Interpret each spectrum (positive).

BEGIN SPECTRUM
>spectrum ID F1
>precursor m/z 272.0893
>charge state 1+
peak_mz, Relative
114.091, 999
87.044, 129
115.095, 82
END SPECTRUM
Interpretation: C13H15NNaO4+; most likely C13H15NO4 as [M+Na]+. No structure assigned. Another ion of the same compound would help confirm this. Confidence 0.81. RT 1.1 min.

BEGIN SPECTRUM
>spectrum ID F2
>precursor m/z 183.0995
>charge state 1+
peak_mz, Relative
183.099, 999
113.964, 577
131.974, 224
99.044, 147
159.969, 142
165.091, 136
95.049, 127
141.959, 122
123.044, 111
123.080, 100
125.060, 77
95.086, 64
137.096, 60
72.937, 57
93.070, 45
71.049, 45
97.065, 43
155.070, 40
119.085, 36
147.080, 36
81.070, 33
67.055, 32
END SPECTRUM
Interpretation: Best ion formula, uncertain: C6H11N6O+. A better scan would help confirm this. RT 1.1 min.

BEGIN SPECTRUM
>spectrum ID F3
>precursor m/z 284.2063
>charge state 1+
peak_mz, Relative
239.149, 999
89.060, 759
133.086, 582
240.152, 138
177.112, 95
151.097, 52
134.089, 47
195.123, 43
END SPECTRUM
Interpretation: Mass differences fit C2H7N to 239.149. Fragments: 239.149 C10H23O6+, 89.060 C4H9O2+. Tentatively 3,6,9,12,15-Pentaoxaheptadecan-1-ol, CCOCCOCCOCCOCCOCCO (C12H26O6, [M+NH4]+). Class: Organooxygen compounds. Confidence 0.55. RT 1.1 min.
Chance of each structure for C12H26O6 [M+NH4]+: 3,6,9,12,15-Pentaoxaheptadecan-1-ol, CCOCCOCCOCCOCCOCCO, p=55%; not listed, p=45%

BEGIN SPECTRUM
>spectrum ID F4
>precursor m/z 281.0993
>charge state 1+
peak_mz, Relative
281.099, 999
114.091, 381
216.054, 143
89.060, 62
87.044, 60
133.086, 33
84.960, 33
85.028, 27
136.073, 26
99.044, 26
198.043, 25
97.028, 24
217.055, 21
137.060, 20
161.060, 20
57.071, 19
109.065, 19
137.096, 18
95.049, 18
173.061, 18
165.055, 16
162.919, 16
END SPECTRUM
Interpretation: Best ion formula, uncertain: C12H18NaO6+. A better scan would help confirm this. RT 1.1 min.

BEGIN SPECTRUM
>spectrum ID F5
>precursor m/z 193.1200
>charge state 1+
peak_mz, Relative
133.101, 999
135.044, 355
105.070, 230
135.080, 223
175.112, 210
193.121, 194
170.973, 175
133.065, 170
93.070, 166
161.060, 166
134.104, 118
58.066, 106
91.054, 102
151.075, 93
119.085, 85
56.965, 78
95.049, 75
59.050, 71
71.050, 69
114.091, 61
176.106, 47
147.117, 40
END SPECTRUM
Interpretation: C12H17O2+; most likely C12H16O2 as [M+H]+. No structure assigned. Confidence 0.70. RT 1.1 min.

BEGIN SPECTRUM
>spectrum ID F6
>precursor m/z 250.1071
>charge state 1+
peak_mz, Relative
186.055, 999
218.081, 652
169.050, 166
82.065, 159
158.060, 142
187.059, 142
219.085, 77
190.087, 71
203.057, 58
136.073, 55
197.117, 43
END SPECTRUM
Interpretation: Mass differences fit CH4O to 218.081. C13H16NO4+; most likely C13H15NO4 as [M+H]+. No structure assigned. Confidence 0.86. RT 1.2 min.

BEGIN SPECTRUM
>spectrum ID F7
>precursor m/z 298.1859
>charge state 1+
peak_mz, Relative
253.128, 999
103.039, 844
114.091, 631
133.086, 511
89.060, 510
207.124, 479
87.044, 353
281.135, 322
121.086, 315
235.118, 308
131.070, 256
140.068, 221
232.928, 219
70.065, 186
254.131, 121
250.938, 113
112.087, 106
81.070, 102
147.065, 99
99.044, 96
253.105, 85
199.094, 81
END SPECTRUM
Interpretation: Mass differences fit C2H7N to 253.128, C3H9NO2 to 207.124. Composition C12H28NO7+; not identified further. A better scan would help confirm this. Confidence 0.93. RT 1.2 min.

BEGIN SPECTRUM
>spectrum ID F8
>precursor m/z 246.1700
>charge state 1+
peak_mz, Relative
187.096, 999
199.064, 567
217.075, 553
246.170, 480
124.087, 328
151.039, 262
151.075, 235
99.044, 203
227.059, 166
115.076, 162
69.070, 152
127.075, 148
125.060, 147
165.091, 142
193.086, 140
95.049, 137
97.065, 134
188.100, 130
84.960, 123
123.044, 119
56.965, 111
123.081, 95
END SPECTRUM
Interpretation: Mass differences fit C3H9N to 187.096. C12H24NO4+; most likely C12H24NO4 as [M]+. No structure assigned. Confidence 0.77. RT 1.1 min.
Chance of each structure for C12H24NO4 [M]+: 2-(6-carboxyhexanoyloxy)ethyl-trimethylazanium, C[N+](C)(C)CCOC(=O)CCCCCC(=O)O (in silico), p=12%; not listed, p=88%

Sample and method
Source: Homo sapiens
Mass spectrometer: Q Exactive
Study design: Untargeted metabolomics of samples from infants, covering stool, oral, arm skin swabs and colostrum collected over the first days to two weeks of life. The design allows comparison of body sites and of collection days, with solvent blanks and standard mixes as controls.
Extract: ethanol-water (9:1)
Time: day 6
Material: arm skin swab
Method: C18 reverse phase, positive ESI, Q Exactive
